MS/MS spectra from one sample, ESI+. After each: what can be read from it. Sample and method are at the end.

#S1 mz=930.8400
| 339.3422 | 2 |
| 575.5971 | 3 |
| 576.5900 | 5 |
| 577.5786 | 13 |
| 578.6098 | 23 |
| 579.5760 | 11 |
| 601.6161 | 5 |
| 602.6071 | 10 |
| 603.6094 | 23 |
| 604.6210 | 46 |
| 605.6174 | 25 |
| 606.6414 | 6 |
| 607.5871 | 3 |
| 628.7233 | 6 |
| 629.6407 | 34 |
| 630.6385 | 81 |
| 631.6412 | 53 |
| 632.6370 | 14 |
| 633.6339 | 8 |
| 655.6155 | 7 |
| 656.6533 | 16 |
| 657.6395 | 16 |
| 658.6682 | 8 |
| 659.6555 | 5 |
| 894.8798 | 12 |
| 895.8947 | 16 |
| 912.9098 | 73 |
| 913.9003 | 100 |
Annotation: Ion formula probably C59H110NO6+. What was isolated is the M+2 isotope of that ion. Eluted at 28.4 min.

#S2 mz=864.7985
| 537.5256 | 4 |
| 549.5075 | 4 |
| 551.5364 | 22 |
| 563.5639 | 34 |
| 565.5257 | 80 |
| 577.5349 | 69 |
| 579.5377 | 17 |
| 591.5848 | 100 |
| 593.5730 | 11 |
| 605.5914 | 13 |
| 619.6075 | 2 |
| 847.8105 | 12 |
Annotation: Ion formula probably C54H106NO6+. This scan alone may not settle the call. Eluted at 28.6 min.

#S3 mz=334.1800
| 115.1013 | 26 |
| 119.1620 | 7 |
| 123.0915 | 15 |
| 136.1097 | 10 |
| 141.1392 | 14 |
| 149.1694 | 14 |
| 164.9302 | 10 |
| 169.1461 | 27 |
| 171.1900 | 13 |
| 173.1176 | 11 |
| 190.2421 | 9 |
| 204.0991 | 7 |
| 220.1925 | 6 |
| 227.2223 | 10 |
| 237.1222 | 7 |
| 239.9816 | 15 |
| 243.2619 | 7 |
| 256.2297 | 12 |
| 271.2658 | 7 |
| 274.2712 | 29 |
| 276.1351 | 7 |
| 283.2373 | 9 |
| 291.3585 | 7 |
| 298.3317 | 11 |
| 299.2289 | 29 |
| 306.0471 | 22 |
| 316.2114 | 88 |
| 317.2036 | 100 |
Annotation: Fragments with one fitting formula: 173.1176 C9H17O3+, 123.0915 C7H11N2+. Formula: undetermined. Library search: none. Eluted at 25.7 min.

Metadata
Species: Homo sapiens
Acquired on: LTQ Orbitrap Velos
Extract: chloroform/methanol lipid phase (MPLEx)
Treatment: mock infection (no virus)
Method: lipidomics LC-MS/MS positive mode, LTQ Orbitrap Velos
Material: hepatocarcinoma cell line cells
Time: 8 h
Data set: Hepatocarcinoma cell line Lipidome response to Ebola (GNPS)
